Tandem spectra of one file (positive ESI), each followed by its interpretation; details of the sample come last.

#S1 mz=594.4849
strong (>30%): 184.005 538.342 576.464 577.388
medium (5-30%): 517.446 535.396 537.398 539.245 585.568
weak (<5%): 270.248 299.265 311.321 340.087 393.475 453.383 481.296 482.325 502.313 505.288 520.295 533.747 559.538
Ion formula probably C32H69NO6P+. This scan alone may not settle the call. Some main peaks are unassigned, so the spectrum may be mixed. Elutes at 36.1 min.

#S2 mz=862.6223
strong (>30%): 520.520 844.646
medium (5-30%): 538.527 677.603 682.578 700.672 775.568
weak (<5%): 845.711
Ion formula probably C46H88NO13+. This scan alone may not settle the call. Some main peaks are unassigned, so the spectrum may be mixed. Elutes at 36.2 min.

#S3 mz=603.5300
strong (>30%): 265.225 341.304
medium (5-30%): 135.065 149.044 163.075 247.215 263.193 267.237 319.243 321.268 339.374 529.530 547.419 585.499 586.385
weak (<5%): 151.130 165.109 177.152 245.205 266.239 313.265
Ion formula probably C39H71O4+. This scan alone may not settle the call. Elutes at 36.2 min.

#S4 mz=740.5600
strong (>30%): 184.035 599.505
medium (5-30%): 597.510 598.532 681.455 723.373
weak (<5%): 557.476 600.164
Formula candidates: C42H79NO7P+ (score 0.11, explains 71%). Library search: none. Elutes at 36.3 min.

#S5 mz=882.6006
strong (>30%): 183.992 [C7H5O4P+•] 622.588
medium (5-30%): 283.058 [C9H16O8P+] 621.824 623.505 683.675 795.545 864.606 865.775
weak (<5%): 558.632 600.562 664.515 697.712
Ion formula probably C52H85NO8P+. This scan alone may not settle the call. Estimated probability 0.62. Elutes at 36.3 min.

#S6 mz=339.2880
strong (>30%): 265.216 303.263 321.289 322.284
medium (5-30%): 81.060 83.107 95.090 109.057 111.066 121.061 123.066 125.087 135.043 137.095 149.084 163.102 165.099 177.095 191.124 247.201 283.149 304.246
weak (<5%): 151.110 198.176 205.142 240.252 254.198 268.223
The ion is C21H39O3+. This scan alone may not settle the call. Elutes at 36.4 min.

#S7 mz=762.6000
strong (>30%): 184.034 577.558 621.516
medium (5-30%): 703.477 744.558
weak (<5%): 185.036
Ion formula probably C42H85NO8P+. This scan alone may not settle the call. Elutes at 36.5 min.

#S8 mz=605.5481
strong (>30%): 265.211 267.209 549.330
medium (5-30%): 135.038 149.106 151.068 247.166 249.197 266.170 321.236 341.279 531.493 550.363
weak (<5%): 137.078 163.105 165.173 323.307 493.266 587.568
Ion formula probably C39H73O4+. This scan alone may not settle the call. Elutes at 36.5 min.

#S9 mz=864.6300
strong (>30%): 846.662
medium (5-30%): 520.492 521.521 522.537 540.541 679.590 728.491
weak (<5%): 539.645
Ion formula probably C46H88NO13+. The selected precursor is its M+2 isotope peak. Elutes at 36.6 min.

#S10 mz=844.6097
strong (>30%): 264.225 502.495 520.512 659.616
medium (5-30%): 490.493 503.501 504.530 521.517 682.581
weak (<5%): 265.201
Ion formula probably C46H86NO12+. This scan alone may not settle the call. Elutes at 36.7 min.

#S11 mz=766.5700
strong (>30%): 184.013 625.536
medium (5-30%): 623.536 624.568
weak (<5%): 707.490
Ion formula probably C44H81NO7P+. This scan alone may not settle the call. Elutes at 36.9 min.

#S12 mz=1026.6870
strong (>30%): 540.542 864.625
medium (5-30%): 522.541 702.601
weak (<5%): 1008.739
Ion formula probably C52H100NO18+. This scan alone may not settle the call. Some main peaks are unassigned, so the spectrum may be mixed. Elutes at 37.2 min.

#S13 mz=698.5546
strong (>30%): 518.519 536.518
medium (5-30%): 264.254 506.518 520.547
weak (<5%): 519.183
Ion formula probably C40H76NO8+. This scan alone may not settle the call. Elutes at 37.3 min.

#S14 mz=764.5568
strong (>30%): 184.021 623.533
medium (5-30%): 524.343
Ion formula probably C44H79NO7P+. Some main peaks are unassigned, so the spectrum may be mixed. Elutes at 37.4 min.

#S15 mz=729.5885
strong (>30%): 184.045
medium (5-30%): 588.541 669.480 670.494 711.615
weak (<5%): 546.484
Ion formula probably C41H82N2O6P+. This scan alone may not settle the call. Elutes at 37.8 min.

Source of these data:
Source: Homo sapiens
MS platform: LTQ Orbitrap Velos
Study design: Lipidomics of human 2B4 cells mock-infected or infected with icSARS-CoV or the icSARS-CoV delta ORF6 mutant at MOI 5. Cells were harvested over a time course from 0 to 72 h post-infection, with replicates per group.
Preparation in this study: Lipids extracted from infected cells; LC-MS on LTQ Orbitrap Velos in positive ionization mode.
Sample: method: lipidomics, positive ionization, LTQ Orbitrap Velos; dose: MOI 5; material: cells; treatment: icSARS-CoV infection; time: 72 h post-infection; strain: 2B4
Project: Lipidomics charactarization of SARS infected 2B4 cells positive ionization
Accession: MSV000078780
